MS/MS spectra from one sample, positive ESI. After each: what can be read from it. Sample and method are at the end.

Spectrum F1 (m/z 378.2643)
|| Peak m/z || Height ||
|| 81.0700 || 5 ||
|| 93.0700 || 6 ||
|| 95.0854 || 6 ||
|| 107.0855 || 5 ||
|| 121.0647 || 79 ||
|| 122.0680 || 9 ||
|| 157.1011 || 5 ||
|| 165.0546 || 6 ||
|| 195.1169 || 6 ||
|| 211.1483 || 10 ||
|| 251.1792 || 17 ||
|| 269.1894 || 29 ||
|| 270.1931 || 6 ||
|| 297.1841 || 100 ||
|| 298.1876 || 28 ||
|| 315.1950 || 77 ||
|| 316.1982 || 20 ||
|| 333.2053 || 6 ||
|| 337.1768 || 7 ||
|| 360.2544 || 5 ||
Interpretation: Tentative composition C22H36NO4+. Confidence 0.63. Elutes at 4.0 min.
Fragment ions: 360.2544 C22H34NO3+; 333.2053 C20H29O4+; 315.1950 C20H27O3+; 297.1841 C20H25O2+; 269.1894 C19H25O+; 251.1792 C19H23+; 195.1169 C15H15+; 165.0546 C9H9O3+; 157.1011 C12H13+; 107.0855 C8H11+; 95.0854 C7H11+; 93.0700 C7H9+; 81.0700 C6H9+

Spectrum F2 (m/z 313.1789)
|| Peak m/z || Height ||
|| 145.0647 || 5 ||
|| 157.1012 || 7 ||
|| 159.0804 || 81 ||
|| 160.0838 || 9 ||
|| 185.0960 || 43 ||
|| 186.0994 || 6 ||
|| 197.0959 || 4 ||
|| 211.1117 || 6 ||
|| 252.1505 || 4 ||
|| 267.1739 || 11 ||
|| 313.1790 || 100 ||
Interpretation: Likely formula C20H24O3 ([M+H]+, ion C20H25O3+). Likely class: Prenol lipids. Confidence 0.82. Elutes at 4.0 min.
Candidates, with the chance of each: C=C(C)c1ccc2c(c1)C(=O)CC1C(C)(C(=O)O)CCCC21C as [M+H]+ (in silico) 9%; 15-Hydroxy-7-oxodehydroabietic acid, CC(C)(O)c1ccc2c(c1)C(=O)CC1C(C)(C(=O)O)CCCC21C as [M+H-H2O]+ 8%; not listed 83%
Fragment ions: 313.1790 C20H25O3+ (precursor); 267.1739 C19H23O+; 211.1117 C15H15O+; 197.0959 C14H13O+; 185.0960 C13H13O+; 159.0804 C11H11O+; 157.1012 C12H13+; 145.0647 C10H9O+

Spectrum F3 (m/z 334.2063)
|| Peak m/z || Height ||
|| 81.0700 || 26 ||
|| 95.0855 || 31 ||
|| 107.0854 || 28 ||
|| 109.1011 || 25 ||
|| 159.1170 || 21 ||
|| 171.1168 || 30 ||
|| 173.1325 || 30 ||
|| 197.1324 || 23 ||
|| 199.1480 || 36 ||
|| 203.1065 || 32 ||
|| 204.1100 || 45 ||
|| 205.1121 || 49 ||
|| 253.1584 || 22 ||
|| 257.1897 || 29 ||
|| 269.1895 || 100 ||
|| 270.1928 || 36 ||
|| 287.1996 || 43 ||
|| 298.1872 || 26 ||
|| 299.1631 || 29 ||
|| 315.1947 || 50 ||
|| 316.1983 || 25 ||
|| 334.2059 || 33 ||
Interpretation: Fragments with one fitting formula: 173.1325 C13H17+, 171.1168 C13H15+, 159.1170 C12H15+, 109.1011 C8H13+, 107.0854 C8H11+, 95.0855 C7H11+, 81.0700 C6H9+. Elutes at 4.0 min.

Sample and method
Organism or sample type: Mus musculus
MS platform: Q Exactive
Study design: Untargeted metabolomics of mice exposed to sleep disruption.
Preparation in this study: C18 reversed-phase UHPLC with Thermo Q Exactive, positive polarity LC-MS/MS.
Strain: C57BL/6N
Method: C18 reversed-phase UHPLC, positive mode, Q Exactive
Treatment: sleep disruption (group not specified)
Study: ONR MouseStudy
Repository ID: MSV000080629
